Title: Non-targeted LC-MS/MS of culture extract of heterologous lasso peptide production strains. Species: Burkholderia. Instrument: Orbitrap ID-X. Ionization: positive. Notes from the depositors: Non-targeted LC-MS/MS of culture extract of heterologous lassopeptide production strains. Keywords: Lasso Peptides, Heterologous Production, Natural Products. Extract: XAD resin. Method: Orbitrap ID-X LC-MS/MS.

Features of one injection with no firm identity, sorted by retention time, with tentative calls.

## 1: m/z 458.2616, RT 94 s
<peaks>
	72.0808|9999 "C4H10N+"
	147.1132|5024 "C6H15N2O2+"
	129.1024|4887 "C6H13N2O+"
	130.0865|4419 "C6H12NO2+"
	84.0808|3703 "C5H10N+"
	458.2635|2230 "C20H36N5O7+ (precursor)"
	70.0651|1055 "C4H8N+"
	74.0600|785 "C3H8NO+"
	246.1822|765 "C11H24N3O3+"
	136.0619|694 "C5H6N5+"
	248.1620|691
	84.0444|640 "C4H6NO+"
	112.0508|543 "C4H6N3O+"
	86.0601|508 "C4H8NO+"
</peaks>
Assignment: Ion formula probably C20H36N5O7+. A better scan would help confirm this.

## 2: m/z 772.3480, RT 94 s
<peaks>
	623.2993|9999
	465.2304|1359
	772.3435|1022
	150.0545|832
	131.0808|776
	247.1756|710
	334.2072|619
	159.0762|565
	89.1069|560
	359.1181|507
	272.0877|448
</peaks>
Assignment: Small ions: 159.0762 C6H11N2O3+, 89.1069 C4H13N2+. No formula scored well. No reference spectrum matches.

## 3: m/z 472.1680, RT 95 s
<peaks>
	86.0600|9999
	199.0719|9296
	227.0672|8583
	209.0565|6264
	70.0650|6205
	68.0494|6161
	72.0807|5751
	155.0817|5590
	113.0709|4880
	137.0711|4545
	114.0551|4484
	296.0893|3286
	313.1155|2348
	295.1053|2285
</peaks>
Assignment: Small ions: 155.0817 C7H11N2O2+, 137.0711 C7H9N2O+, 114.0551 C5H8NO2+, 113.0709 C5H9N2O+, 86.0600 C4H8NO+, 72.0807 C4H10N+, 70.0650 C4H8N+, 68.0494 C4H6N+. Candidate ion formulas, none certain: C18H26N5O10+ (score 0.14, explains 100%). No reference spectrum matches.

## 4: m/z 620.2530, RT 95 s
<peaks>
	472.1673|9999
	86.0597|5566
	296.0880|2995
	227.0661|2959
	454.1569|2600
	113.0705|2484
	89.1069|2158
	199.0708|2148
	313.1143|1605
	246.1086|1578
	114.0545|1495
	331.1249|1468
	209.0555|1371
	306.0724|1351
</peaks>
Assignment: Small ions: 114.0545 C5H8NO2+, 113.0705 C5H9N2O+, 89.1069 C4H13N2+, 86.0597 C4H8NO+. Candidate ion formulas, none certain: C23H38N7O13+ (score 0.12, explains 100%). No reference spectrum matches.

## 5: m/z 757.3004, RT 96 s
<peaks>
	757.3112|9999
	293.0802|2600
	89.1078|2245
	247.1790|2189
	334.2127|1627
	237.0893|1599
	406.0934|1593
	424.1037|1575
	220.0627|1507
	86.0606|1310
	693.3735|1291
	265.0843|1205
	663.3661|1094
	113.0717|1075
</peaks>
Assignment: Small ions: 113.0717 C5H9N2O+, 89.1078 C4H13N2+, 86.0606 C4H8NO+. No formula scored well. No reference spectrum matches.

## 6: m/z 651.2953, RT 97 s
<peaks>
	651.2944|9999 "C24H43N8O13+ (precursor)"
	86.0597|8974 "C4H8NO+"
	89.1070|6030 "C4H13N2+"
	359.1198|5141
	113.0705|4467 "C5H9N2O+"
	205.0819|3698 "C7H13N2O5+"
	117.1019|3242 "C5H13N2O+"
	247.1765|2959 "C10H23N4O3+"
	131.0813|2783 "C5H11N2O2+"
	377.1314|2505 "C13H21N4O9+"
	404.1429|2060
	184.1442|2044 "C9H18N3O+"
	118.0497|1998 "C4H8NO3+"
	114.0545|1648 "C5H8NO2+"
</peaks>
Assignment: Tentatively Malleobactin E, NCCCCNC(=O)C(CCCN(O)C=O)NC(=O)C(CO)NC(=O)C(NC(=O)C(CCCN(O)C=O)NC=O)C(O)C(=O)O or a related isomer (C24H42N8O13, [M+H]+).

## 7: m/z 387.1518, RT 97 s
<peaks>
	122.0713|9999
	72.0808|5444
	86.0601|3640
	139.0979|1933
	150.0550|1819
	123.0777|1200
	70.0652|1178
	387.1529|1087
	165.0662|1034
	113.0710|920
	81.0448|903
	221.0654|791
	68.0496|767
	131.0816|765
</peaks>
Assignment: Candidate ion formulas, none certain: C15H23N4O8+ (score 0.74, explains 93%). If right, neutral C15H22N4O8, [M+H]+. Under C15H23N4O8+: assigned ions: 221.0654 C8H13O7+, 165.0662 C8H9N2O2+, 150.0550 C8H8NO2+, 139.0979 C6H11N4+, 131.0816 C5H11N2O2+, 122.0713 C6H8N3+, 113.0710 C5H9N2O+, 86.0601 C4H8NO+, 81.0448 C4H5N2+, 72.0808 C4H10N+, 70.0652 C4H8N+, 68.0496 C4H6N+. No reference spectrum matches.

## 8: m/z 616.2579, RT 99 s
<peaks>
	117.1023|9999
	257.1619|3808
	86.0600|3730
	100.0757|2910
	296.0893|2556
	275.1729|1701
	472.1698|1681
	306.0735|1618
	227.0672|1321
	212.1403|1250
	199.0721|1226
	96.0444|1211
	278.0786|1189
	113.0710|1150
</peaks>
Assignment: Small ions: 117.1023 C5H13N2O+, 113.0710 C5H9N2O+, 100.0757 C5H10NO+, 96.0444 C5H6NO+, 86.0600 C4H8NO+. No formula scored well. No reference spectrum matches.

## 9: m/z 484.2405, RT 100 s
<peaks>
	227.1026|9999 "C10H15N2O4+"
	129.1021|9086 "C6H13N2O+"
	369.1768|8832 "C16H25N4O6+ loss of C5H9NO2"
	240.1344|8822 "C11H18N3O3+"
	116.0705|6249 "C5H10NO2+"
	222.1237|6132 "C11H16N3O2+"
	351.1660|5048 "C16H23N4O5+ loss of C5H11NO3"
	195.1128|3383 "C10H15N2O2+"
	84.0806|3144 "C5H10N+"
	70.0650|3025 "C4H8N+"
	286.1400|2157 "C12H20N3O5+ loss of C9H14N2O3"
	484.2398|1749 "C21H34N5O8+ (precursor)"
	84.0443|1406 "C4H6NO+"
	323.1710|1372
</peaks>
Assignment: C21H34N5O8+; most likely C21H33N5O8 as [M+H]+. No structure assigned.
Candidates, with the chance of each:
0.07 NCCCCC(NC(=O)C1CCC(=O)N1)C(=O)NC(CCC(=O)O)C(=O)N1CCCC1C(=O)O as [M+H]+ (in silico)
0.05 NCCCCC(NC(=O)C(N)CCC(=O)O)C(=O)NC(CCC(=O)O)C(=O)N1CCCC1C(=O)O as [M+H-H2O]+ (in silico)
0.88 none of these

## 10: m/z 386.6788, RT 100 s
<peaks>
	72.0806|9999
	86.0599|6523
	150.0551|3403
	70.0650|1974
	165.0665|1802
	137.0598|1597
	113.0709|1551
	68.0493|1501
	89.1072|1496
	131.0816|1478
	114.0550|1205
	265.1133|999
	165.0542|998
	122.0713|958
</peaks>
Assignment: Small ions: 131.0816 C5H11N2O2+, 122.0713 C6H8N3+, 114.0550 C5H8NO2+, 113.0709 C5H9N2O+, 89.1072 C4H13N2+, 86.0599 C4H8NO+, 72.0806 C4H10N+, 70.0650 C4H8N+, 68.0493 C4H6N+. No formula scored well. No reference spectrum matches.

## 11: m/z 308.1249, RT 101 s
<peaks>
	122.0710|9999 "C6H8N3+ loss of C8H10O5"
	123.0789|4218 "C6H9N3+•"
	150.0549|3486 "C8H8NO2+ loss of C6H10N2O3"
	159.0587|2414
	81.0443|2167 "C4H5N2+"
	70.0647|2016 "C4H8N+"
	165.0660|1716 "C8H9N2O2+ loss of C6H9NO3"
	308.1209|1357 "C14H18N3O5+ (precursor)"
	114.0547|1163 "C5H8NO2+ loss of C9H10N2O3"
	148.0393|977 "C8H6NO2+ loss of C6H12N2O3"
	139.0977|837
	68.0491|479 "C4H6N+"
	72.0803|464 "C4H10N+"
	167.0816|458 "C8H11N2O2+ loss of C6H7NO3"
</peaks>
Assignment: Ion formula probably C14H18N3O5+. Another ion of the same compound would help confirm this.

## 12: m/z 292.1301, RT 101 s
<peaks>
	70.0650|9999 "C4H8N+"
	116.0706|4306 "C5H10NO2+ loss of C9H8N2O2"
	117.0740|3000
	84.0443|2629 "C4H6NO+"
	86.0963|2257 "C5H12N+"
	129.1024|1788 "C6H13N2O+ loss of C8H5NO3"
	84.0808|1732 "C5H10N+"
	71.0684|1686
	72.0807|1660 "C4H10N+"
	228.1068|1135
	85.0475|1130
	110.0713|1038 "C5H8N3+ loss of C9H10O4"
	81.0334|1003 "C5H5O+"
	57.0529|953
</peaks>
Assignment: C14H18N3O4+; most likely C14H17N3O4 as [M+H]+. No structure assigned. A better scan would help confirm this.
Candidates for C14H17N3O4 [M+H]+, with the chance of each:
0.16 COC(=O)CNC(=O)C1CC2(O)c3ccccc3NC2N1
0.84 none of these

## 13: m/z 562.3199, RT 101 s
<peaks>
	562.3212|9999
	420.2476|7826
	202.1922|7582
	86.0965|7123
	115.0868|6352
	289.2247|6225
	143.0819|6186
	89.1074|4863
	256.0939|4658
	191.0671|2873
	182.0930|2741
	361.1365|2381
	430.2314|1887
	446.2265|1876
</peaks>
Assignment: Small ions: 143.0819 C6H11N2O2+, 115.0868 C5H11N2O+, 89.1074 C4H13N2+, 86.0965 C5H12N+. No formula scored well. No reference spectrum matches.

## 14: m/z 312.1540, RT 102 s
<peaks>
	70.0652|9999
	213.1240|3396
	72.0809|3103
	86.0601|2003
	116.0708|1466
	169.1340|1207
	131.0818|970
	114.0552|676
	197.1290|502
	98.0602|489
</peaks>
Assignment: Small ions: 169.1340 C9H17N2O+, 131.0818 C5H11N2O2+, 116.0708 C5H10NO2+, 114.0552 C5H8NO2+, 86.0601 C4H8NO+, 72.0809 C4H10N+, 70.0652 C4H8N+. No formula scored well. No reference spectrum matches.

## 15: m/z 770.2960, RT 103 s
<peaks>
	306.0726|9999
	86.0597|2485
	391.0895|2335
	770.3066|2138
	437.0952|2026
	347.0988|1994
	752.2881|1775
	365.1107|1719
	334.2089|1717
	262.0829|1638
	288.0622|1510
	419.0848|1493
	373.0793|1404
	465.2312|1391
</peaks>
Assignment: Small ions: 86.0597 C4H8NO+. No formula scored well. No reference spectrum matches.

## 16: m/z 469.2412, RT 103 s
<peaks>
	187.1081|9999 "C8H15N2O3+"
	70.0651|9794 "C4H8N+"
	127.0867|6933 "C6H11N2O+"
	244.1296|3532 "C10H18N3O4+"
	155.0816|3459 "C7H11N2O2+"
	283.1410|1570 "C12H19N4O4+ loss of C8H14N2O3"
	72.0807|1526 "C4H10N+"
	226.1193|1506 "C10H16N3O3+"
	208.1086|1157 "C10H14N3O2+"
	150.0551|1016 "C8H8NO2+"
	469.2408|969 "C20H33N6O7+ (precursor)"
	86.0600|782 "C4H8NO+"
	255.1458|637 "C11H19N4O3+"
	115.0867|598 "C5H11N2O+"
</peaks>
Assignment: Tentatively CC(NC(=O)C1CCCN1C(=O)CNC(=O)C(C)NC(=O)C1CCCN1C(=O)CN)C(=O)O or a related isomer (C20H32N6O7, [M+H]+).
Candidates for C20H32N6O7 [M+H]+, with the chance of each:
0.65 CC(NC(=O)C1CCCN1C(=O)CNC(=O)C(C)NC(=O)C1CCCN1C(=O)CN)C(=O)O
0.35 none of these

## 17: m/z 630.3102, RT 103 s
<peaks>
	157.0972|9999 "C7H13N2O2+"
	185.0922|4067 "C8H13N2O3+"
	282.1454|3557
	169.1337|3349 "C9H17N2O+"
	381.2140|3318 "C18H29N4O5+"
	446.2241|2195 "C18H32N5O8+ loss of C8H12N2O3"
	630.3082|1902 "C26H44N7O11+ (precursor)"
	264.1347|1665 "C13H18N3O3+"
	353.2182|1463
	197.1285|1400 "C10H17N2O2+"
	468.2448|1200
	543.2767|1061 "C23H39N6O9+ loss of C3H5NO2"
	284.1609|919
	294.1816|839 "C15H24N3O3+"
</peaks>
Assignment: Ion formula probably C26H44N7O11+. Another ion of the same compound would help confirm this.

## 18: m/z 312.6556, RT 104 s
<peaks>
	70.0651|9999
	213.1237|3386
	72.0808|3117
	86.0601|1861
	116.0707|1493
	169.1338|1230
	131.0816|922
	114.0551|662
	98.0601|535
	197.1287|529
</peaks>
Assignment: Small ions: 98.0601 C5H8NO+, 86.0601 C4H8NO+, 72.0808 C4H10N+, 70.0651 C4H8N+. No formula scored well. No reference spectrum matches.

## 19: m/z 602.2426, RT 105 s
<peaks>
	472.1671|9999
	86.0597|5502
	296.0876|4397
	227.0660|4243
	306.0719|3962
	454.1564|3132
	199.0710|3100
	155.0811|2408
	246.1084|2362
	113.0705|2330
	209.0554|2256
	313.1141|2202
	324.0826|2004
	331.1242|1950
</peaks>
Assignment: Small ions: 113.0705 C5H9N2O+, 86.0597 C4H8NO+. No formula scored well. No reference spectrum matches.

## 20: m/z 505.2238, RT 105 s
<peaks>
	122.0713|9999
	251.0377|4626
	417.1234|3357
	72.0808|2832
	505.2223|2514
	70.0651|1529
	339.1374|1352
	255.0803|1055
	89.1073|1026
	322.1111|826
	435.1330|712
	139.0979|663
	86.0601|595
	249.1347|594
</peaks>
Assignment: Small ions: 139.0979 C6H11N4+, 122.0713 C6H8N3+, 89.1073 C4H13N2+, 86.0601 C4H8NO+, 72.0808 C4H10N+, 70.0651 C4H8N+. No formula scored well. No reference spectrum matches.

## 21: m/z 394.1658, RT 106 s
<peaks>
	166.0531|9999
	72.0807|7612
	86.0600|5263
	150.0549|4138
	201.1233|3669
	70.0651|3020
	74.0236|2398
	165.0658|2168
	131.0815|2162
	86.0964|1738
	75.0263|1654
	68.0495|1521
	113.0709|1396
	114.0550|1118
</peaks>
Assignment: Small ions: 131.0815 C5H11N2O2+, 114.0550 C5H8NO2+, 113.0709 C5H9N2O+, 86.0964 C5H12N+, 86.0600 C4H8NO+, 74.0236 C2H4NO2+, 72.0807 C4H10N+, 70.0651 C4H8N+, 68.0495 C4H6N+. Candidate ion formulas, none certain: C15H28N3O7S+ (score 0.12, explains 100%). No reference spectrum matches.

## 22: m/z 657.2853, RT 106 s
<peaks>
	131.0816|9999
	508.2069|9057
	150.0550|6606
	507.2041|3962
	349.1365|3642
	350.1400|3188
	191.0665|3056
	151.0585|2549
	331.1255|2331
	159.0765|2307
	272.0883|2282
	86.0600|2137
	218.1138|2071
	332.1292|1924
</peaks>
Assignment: Small ions: 159.0765 C6H11N2O3+, 131.0816 C5H11N2O2+, 86.0600 C4H8NO+. No formula scored well. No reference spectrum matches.

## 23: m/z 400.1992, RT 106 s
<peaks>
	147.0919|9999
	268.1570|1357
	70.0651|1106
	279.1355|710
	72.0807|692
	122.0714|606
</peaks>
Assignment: Losses from the precursor: C5H8O4 to 268.1570. Small ions: 147.0919 C9H11N2+, 122.0714 C6H8N3+, 72.0807 C4H10N+, 70.0651 C4H8N+. Candidate ion formulas, none certain: C20H26N5O4+ (score 0.25, explains 93%). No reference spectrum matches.

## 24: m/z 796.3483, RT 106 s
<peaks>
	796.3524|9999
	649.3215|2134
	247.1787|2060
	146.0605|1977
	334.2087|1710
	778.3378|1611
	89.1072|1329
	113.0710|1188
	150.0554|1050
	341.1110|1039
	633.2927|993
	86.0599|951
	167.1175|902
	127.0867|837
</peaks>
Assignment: Losses from the precursor: H2O to 778.3378. Small ions: 127.0867 C6H11N2O+, 113.0710 C5H9N2O+, 89.1072 C4H13N2+, 86.0599 C4H8NO+. No formula scored well. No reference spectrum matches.

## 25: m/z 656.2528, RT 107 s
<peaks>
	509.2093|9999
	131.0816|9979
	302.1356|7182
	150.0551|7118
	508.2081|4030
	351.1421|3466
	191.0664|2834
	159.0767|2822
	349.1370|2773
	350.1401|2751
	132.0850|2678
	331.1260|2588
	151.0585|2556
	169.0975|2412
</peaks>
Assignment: Small ions: 169.0975 C8H13N2O2+, 159.0767 C6H11N2O3+, 131.0816 C5H11N2O2+. Candidate ion formulas, none certain: C25H42N3O17+ (score 0.14, explains 90%). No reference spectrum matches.

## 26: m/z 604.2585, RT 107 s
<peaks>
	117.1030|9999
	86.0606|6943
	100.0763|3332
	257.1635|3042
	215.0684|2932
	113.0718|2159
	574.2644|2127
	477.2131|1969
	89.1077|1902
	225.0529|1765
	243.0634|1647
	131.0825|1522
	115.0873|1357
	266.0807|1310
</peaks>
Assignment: Small ions: 115.0873 C5H11N2O+, 100.0763 C5H10NO+, 89.1077 C4H13N2+, 86.0606 C4H8NO+. No formula scored well. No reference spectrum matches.

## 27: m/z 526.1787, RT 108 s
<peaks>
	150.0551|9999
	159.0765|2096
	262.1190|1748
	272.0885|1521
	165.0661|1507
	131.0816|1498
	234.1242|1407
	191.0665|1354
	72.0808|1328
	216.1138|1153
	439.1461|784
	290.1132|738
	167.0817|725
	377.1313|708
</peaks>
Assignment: Small ions: 167.0817 C8H11N2O2+, 159.0765 C6H11N2O3+, 131.0816 C5H11N2O2+, 72.0808 C4H10N+. Candidate ion formulas, none certain: C21H28N5O11+ (score 0.21, explains 100%). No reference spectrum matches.

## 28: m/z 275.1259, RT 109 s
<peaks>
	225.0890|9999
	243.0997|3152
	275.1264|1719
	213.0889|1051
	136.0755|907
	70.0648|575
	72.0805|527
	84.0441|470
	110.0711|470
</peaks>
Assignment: Losses from the precursor: CH4O to 243.0997. Small ions: 136.0755 C8H10NO+, 72.0805 C4H10N+, 70.0648 C4H8N+. No formula scored well. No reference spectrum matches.

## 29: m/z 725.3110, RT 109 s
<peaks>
	507.2147|9999 "C16H35N4O14+"
	131.0837|5527
	349.1422|3901
	331.1317|2944
	191.0699|2146 "C11H11O3+"
	576.2752|1782 "C25H42N3O12+ loss of C4H7NO5"
	272.0927|1777 "C15H14NO4+"
	159.0791|1684 "C9H9N3+•"
	150.0574|1632
	218.1182|1518 "C13H16NO2+"
	359.1266|1448
	219.0654|1377 "C12H11O4+"
	377.1378|1285 "C23H21O5+"
	86.0612|1139
</peaks>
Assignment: C29H49N4O17+; most likely C29H48N4O17 as [M+H]+. No structure assigned. A better scan would help confirm this.
Candidates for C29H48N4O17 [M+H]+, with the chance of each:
0.10 CC(=O)NC1C(OC2C(CO)OC(O)C(NC(C)=O)C2OC(C)C(=O)NC(CCC(=O)NC(C(=O)O)C(C)C)C(=O)O)OC(CO)C(O)C1O (in silico)
0.90 none of these
